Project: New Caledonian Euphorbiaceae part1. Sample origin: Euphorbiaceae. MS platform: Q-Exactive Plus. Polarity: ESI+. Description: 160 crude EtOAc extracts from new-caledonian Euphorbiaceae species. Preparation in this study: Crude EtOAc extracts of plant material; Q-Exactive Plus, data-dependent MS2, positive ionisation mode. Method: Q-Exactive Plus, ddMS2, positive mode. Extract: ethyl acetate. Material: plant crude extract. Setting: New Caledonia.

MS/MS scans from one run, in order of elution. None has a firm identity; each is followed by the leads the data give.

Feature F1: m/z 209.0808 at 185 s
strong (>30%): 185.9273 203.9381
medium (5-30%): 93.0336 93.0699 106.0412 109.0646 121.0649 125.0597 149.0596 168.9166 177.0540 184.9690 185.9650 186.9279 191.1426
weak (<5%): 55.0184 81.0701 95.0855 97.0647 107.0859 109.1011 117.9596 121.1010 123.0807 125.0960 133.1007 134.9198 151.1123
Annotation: Fragments with one fitting formula: 125.0597 C7H9O2+, 121.0649 C8H9O+, 109.0646 C7H9O+, 93.0699 C7H9+, 93.0336 C6H5O+. No formula scored well. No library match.

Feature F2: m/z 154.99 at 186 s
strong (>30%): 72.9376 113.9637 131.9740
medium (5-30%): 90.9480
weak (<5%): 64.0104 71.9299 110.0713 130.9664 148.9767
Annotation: Reads as inorganic or metal-containing ion. Confidence 0.80.

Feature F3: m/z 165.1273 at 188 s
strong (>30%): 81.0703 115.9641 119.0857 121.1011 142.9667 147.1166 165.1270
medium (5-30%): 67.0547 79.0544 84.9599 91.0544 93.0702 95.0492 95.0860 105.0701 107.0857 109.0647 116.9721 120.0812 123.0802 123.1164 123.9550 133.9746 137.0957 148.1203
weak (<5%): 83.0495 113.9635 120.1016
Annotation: Fragments with one fitting formula: 123.0802 C8H11O+, 120.0812 C8H10N+, 119.0857 C9H11+, 109.0647 C7H9O+, 107.0857 C8H11+, 105.0701 C8H9+, 95.0860 C7H11+, 95.0492 C6H7O+, 93.0702 C7H9+, 91.0544 C7H7+, 81.0703 C6H9+, 79.0544 C6H7+, 67.0547 C5H7+. Possible markers: 120.0812 (phenylalanine immonium), 91.0544 (benzyl or tropylium). No formula scored well. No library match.

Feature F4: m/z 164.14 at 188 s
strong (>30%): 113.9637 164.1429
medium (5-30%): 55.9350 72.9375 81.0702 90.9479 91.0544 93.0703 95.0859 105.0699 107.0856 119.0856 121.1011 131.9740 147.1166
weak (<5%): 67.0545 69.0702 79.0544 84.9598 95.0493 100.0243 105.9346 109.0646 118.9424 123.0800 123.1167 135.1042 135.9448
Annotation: No formula scored well. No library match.

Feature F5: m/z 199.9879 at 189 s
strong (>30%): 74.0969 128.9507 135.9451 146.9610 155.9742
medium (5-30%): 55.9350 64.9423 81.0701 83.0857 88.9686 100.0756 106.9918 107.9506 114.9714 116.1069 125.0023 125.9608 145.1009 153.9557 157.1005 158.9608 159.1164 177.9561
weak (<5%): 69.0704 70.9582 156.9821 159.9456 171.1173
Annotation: Reads as iron adduct ion (FeC5H8N2O3+). Confidence 0.96.

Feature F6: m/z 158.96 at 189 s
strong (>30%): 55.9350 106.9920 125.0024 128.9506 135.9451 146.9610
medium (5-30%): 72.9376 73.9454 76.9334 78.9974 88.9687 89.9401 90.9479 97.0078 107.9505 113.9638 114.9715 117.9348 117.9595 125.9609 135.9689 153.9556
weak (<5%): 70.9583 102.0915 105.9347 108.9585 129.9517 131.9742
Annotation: Reads as inorganic or metal-containing ion. Confidence 0.80.

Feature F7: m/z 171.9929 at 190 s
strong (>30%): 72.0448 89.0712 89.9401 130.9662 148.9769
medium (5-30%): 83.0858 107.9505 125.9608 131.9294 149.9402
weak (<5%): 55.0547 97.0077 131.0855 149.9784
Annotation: Reads as inorganic or metal-containing ion. Confidence 0.80.

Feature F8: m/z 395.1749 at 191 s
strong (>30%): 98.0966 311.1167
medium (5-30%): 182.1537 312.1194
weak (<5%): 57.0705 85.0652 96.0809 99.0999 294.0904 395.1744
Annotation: Fragments with one fitting formula: 98.0966 C6H12N+. No formula scored well. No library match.
